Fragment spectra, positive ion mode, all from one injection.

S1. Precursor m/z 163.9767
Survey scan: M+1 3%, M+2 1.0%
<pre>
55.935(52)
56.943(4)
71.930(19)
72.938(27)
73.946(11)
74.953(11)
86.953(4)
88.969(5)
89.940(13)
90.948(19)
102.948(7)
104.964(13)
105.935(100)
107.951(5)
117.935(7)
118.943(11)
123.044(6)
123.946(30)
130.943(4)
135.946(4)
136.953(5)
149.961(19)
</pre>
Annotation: Likely inorganic or metal-containing ion. Retention 2.8 min. Energy setting: 40.

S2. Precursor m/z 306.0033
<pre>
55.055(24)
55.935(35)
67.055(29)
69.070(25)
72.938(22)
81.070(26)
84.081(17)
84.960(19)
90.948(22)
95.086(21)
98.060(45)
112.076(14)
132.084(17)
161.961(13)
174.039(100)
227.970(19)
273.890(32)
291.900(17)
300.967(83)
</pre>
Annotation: Likely inorganic or metal-containing ion. A better scan would help confirm this. The spectrum may be mixed. Retention 2.8 min. Energy setting: 40.

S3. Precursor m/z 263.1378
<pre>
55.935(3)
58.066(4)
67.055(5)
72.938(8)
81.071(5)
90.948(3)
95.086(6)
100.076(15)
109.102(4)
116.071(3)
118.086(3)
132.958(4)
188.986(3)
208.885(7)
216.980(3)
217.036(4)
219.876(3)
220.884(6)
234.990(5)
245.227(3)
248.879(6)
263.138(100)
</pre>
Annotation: Ion formula C12H20N2NaO3+; adduct and structure open. Another ion of the same compound would help confirm this. The spectrum may be mixed. Retention 2.8 min. Energy setting: 40.

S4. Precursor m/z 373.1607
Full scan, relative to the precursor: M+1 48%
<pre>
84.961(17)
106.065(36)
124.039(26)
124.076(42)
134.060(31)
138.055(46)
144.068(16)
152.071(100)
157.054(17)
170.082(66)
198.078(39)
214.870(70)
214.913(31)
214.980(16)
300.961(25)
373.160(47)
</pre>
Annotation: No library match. Formula: undetermined. Losses from the precursor: C8H13NO5 to 170.082. By mass alone: 170.082 C8H12NO3+, 138.055 C7H8NO2+, 124.076 C7H10NO+, 124.039 C6H6NO2+, 106.065 C7H8N+. Retention 2.8 min. Energy setting: 40.

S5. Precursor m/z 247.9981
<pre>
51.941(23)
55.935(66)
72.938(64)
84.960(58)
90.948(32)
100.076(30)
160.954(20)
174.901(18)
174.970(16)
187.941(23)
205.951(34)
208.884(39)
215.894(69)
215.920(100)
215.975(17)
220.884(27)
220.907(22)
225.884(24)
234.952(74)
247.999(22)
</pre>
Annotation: Likely inorganic or metal-containing ion. The spectrum may be mixed. Retention 2.8 min. Energy setting: 40.

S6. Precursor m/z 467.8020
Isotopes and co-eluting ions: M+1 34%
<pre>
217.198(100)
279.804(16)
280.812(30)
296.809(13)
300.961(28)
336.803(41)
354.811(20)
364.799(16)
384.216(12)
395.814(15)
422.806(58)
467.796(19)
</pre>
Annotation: Likely inorganic or metal-containing ion. Retention 2.8 min. Energy setting: 40.

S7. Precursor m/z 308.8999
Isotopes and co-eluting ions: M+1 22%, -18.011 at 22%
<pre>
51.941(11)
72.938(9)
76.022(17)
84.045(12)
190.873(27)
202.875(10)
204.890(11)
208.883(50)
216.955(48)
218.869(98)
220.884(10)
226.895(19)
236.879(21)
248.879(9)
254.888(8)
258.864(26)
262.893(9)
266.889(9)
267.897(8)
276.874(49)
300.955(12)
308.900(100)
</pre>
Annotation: Likely inorganic or metal-containing ion. Retention 2.8 min. Energy setting: 40.

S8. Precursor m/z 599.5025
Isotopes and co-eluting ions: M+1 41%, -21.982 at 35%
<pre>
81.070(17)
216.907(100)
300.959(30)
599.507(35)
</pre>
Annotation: Ion formula probably C39H67O4+. Another ion of the same compound would help confirm this. Some main peaks are unassigned, so the spectrum may be mixed. Retention 2.8 min. Energy setting: 40.

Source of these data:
Sample origin: Triticum aestivum
Acquired on: Thermo Q Exactive HF-X Orbitrap
Material: grain
Strain: Zhengmai 7698
Extract: 80% methanol
Method: positive polarity, C18
Run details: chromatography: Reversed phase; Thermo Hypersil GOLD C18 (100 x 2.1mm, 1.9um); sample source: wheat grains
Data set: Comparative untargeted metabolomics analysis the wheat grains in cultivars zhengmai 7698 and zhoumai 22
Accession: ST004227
